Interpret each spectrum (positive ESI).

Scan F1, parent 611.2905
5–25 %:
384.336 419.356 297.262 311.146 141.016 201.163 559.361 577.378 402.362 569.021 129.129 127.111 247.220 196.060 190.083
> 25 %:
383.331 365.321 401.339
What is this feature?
Low-mass fragments fit 129.129 C8H17O+. Eluted at 278 s.

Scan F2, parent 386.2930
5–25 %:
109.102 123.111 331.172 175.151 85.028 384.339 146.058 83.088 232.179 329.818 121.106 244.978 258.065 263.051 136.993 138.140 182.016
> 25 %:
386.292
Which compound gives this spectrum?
Tentative composition C21H40NO5+. A better scan would help confirm this. Eluted at 287 s.

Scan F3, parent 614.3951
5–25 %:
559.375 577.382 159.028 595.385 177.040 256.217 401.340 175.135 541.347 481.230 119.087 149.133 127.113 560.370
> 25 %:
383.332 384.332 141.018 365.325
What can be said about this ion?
Tentative composition C33H57O10+. The selected precursor is its M+1 isotope peak. Eluted at 289 s.

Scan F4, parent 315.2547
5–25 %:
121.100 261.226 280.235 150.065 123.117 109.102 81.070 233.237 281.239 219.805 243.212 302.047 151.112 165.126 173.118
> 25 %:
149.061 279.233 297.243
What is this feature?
Tentative composition C18H35O4+. Eluted at 293 s.

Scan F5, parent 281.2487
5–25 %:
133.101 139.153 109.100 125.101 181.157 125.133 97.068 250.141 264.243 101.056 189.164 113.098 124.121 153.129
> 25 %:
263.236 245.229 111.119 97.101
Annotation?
Tentatively the lipid FA 18:2 (C18H32O2, [M+H]+). Eluted at 296 s.

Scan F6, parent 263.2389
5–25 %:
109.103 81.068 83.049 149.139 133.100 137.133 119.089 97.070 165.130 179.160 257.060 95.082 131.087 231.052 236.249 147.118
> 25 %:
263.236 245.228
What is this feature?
Tentative composition C18H31O+. Eluted at 296 s.

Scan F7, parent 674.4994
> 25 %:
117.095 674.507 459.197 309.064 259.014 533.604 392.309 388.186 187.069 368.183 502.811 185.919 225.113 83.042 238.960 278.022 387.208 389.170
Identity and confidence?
Tentative composition C33H72NO12+. A better scan would help confirm this. Some main peaks are unassigned, so the spectrum may be mixed. Eluted at 307 s.

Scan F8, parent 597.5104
5–25 %:
125.132 [C9H17+] 211.175 337.278 161.132 [C12H17+] 185.152 153.166 197.157 147.119 139.154 171.141 111.120 141.094 137.136
> 25 %:
263.238 [C18H31O+] 281.250 245.227 [C18H29+] 97.101 [C7H13+] 282.256
Which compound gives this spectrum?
The ion is C36H69O6+. A better scan would help confirm this. Eluted at 360 s.

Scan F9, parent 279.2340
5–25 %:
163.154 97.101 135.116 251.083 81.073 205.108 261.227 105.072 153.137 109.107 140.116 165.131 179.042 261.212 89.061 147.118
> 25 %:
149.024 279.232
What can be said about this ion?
The ion is C18H31O2+. A better scan would help confirm this. Some main peaks are unassigned, so the spectrum may be mixed. Eluted at 368 s.

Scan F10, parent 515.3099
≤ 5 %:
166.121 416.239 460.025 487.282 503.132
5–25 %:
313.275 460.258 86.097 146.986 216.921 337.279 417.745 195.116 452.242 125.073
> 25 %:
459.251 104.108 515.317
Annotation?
Low-mass fragments fit 104.108 C5H14NO+, 86.097 C5H12N+. Possible markers: 104.108 (choline). Eluted at 373 s.

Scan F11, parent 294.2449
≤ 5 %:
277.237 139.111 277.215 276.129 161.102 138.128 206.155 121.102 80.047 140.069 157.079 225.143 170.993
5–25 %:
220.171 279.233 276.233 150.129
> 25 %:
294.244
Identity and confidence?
Tentative composition C18H32NO2+. Eluted at 373 s.

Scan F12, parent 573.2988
≤ 5 %:
315.287 538.281
5–25 %:
555.295 [C25H48O11P+ (H2O lost)] 314.277 98.985 [H4O4P+] 459.242 393.246 [C19H37O8+] 556.306 155.008 518.328 239.238 [C16H31O+] 401.298
> 25 %:
313.275 [C19H37O3+]
Identity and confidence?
Tentatively the lipid LPI 16:0 (C25H49O12P, [M+H]+). A better scan would help confirm this. Eluted at 375 s.

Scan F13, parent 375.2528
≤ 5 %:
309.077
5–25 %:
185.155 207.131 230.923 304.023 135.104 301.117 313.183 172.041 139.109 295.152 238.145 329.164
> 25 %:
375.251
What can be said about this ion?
The ion is C21H36NaO4+. Another ion of the same compound would help confirm this. Eluted at 379 s.

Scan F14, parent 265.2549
≤ 5 %:
139.113 [C9H15O+] 178.121
5–25 %:
149.132 [C11H17+] 97.102 [C7H13+] 81.070 [C6H9+] 121.102 [C9H13+] 153.127 [C10H17O+] 109.098 248.247 97.063 93.069 [C7H9+] 83.084 135.117 [C10H15+] 163.149 [C12H19+] 191.186 137.136
> 25 %:
265.255 [C18H33O+ precursor] 247.244
What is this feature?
Tentative composition C18H33O+. Eluted at 379 s.

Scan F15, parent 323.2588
≤ 5 %:
247.247 135.117 [C10H15+] 199.178 139.114 83.082 191.183 97.102 [C7H13+] 129.092 [C7H13O2+] 167.145 284.267 177.166 321.243 153.128 [C10H17O+] 213.193 95.085 [C7H11+]
5–25 %:
283.264 265.254 [C18H33O+ (C2H2O2 lost)]
> 25 %:
323.260 [C20H35O3+ precursor]
Identity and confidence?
The ion is C20H35O3+. A better scan would help confirm this. Eluted at 381 s.
Ranked candidates for C20H34O3 [M+H]+: oxiren-2-yl (Z)-octadec-9-enoate, CCCCCCCCC=CCCCCCCCC(=O)OC1=CO1 0.19; 3-[(E)-hexadec-1-enyl]oxolane-2,5-dione, CCCCCCCCCCCCCCC=CC1CC(=O)OC1=O 0.09; 3-hexadec-8-enyloxolane-2,5-dione, CCCCCCCC=CCCCCCCCC1CC(=O)OC1=O 0.03; something else 0.69

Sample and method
Organism or sample type: Homo sapiens
Instrument: impact
Clinical group: healthy
Method: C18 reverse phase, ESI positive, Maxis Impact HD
Time: day 24
Extract: ethanol-water (9:1)
Material: feces
Data set: Malawi Legume Study
Tags: Stool, metabolomics
